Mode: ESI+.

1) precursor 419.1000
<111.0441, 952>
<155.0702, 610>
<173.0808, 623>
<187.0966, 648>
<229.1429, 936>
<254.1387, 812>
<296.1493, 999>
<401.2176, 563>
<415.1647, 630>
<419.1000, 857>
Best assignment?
Likely formula C21H20N2O5 ([M+K]+, ion C21H20KN2O5+). This ion alone may not settle the call. Elutes at 1419 s.

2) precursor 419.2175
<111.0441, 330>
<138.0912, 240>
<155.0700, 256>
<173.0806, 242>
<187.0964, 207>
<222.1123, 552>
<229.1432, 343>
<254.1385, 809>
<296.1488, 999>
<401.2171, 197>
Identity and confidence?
Peaks explained: 296.1488 C15H22NO5+, 254.1385 C13H20NO4+. Likely formula C22H30N2O6 ([M+H]+, ion C22H31N2O6+). Elutes at 1421 s.

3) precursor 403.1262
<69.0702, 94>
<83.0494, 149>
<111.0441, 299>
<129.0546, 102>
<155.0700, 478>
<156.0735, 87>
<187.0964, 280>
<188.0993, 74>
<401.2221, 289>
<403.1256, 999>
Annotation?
Likely formula C21H20N2O5 ([M+Na]+, ion C21H20N2NaO5+). This ion alone may not settle the call. Elutes at 1422 s.

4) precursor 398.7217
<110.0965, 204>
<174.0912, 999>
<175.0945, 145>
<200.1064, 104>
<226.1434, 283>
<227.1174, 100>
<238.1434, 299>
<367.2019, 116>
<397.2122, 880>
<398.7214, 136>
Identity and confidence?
By mass alone: 110.0965 C7H12N+. No formula scored well. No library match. Elutes at 1425 s.

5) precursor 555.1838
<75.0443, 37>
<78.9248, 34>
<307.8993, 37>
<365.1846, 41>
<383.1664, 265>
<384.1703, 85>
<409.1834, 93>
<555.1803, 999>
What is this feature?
By mass alone: 75.0443 C3H7O2+. Tentative formulas, best first: C24H31N2O13+ (80% of fragment height). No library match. Elutes at 1428 s.

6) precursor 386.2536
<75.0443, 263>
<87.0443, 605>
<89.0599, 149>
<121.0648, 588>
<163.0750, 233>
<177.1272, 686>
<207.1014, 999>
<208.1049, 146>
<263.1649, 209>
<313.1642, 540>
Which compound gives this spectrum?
Fragment formulas: 207.1014 C12H15O3+, 177.1272 C12H17O+, 87.0443 C4H7O2+. [M+NH4]+ of C20H32O6, probably Cc1cc(CCC(=O)OCCOCCOCCO)cc(C(C)(C)C)c1O. Likely class: Benzene and substituted derivatives. Elutes at 1434 s.
Chance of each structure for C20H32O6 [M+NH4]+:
- Cc1cc(CCC(=O)OCCOCCOCCO)cc(C(C)(C)C)c1O (0.78)
- something else (0.22)

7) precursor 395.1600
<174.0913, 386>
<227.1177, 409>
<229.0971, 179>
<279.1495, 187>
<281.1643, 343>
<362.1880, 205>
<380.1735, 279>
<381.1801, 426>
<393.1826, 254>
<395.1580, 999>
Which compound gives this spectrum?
Likely formula C22H22N2O5 ([M+H]+, ion C22H23N2O5+). Elutes at 1434 s.

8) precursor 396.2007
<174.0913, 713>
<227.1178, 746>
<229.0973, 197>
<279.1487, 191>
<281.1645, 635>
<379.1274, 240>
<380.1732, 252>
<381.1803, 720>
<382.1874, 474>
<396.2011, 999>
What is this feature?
Likely formula C23H26N2O4 ([M+H]+, ion C23H27N2O4+). The selected precursor is its M+1 isotope peak. Elutes at 1436 s.

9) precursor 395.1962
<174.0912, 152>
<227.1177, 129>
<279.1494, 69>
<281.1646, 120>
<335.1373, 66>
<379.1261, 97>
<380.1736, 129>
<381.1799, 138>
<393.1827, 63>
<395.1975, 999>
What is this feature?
Fragment formulas: 381.1799 C22H25N2O4+, 227.1177 C14H15N2O+, 174.0912 C11H12NO+. Likely formula C23H26N2O4 ([M+H]+, ion C23H27N2O4+). Elutes at 1437 s.

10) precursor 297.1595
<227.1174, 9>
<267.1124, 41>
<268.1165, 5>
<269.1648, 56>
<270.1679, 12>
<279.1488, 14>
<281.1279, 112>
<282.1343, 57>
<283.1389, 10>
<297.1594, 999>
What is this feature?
Neutral losses: H2O to 279.1488, CO to 269.1648. Fragment formulas: 281.1279 C17H17N2O2+, 269.1648 C17H21N2O+, 267.1124 C16H15N2O2+. Ion formula probably C18H21N2O2+. Elutes at 1438 s.

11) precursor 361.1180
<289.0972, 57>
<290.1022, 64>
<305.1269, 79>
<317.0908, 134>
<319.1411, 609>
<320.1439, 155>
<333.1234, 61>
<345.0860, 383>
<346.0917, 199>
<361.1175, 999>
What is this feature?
Fragments: 345.0860 C20H13N2O4+, 317.0908 C19H13N2O3+. Ion formula probably C21H17N2O4+. Elutes at 1438 s.

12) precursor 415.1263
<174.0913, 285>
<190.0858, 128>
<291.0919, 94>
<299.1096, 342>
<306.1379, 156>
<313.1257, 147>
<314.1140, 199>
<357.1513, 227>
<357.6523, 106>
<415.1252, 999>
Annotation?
No formula scored well. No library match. Elutes at 1439 s.

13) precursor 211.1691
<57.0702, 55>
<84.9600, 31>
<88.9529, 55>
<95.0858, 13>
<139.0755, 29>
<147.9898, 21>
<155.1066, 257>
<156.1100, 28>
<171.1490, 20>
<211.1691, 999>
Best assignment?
Neutral losses: C4H8 to 155.1066. Main product ions: 155.1066 C9H15O2+, 57.0702 C4H9+. Likely formula C13H22O2 ([M+H]+, ion C13H23O2+). Elutes at 1442 s.

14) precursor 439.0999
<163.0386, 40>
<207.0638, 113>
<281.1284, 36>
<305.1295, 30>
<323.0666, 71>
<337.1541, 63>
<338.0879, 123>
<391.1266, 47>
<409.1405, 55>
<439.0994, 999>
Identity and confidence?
Fragments: 207.0638 C9H12NaO4+, 163.0386 C9H7O3+. Ion formula probably C21H20NaO9+. Elutes at 1445 s.

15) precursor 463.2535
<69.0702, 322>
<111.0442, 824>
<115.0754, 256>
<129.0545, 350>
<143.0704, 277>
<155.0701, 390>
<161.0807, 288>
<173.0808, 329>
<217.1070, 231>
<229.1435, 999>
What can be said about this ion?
Ion formula probably C22H39O10+. Elutes at 1453 s.

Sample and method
Sample origin: Mitragyna speciosa
MS platform: Q Exactive Plus
Material: leaf
Method: positive mode, Q Exactive Plus
Strain: red vein
Project: Mitragyna speciosa alkaloid fraction from MeOH crude extract
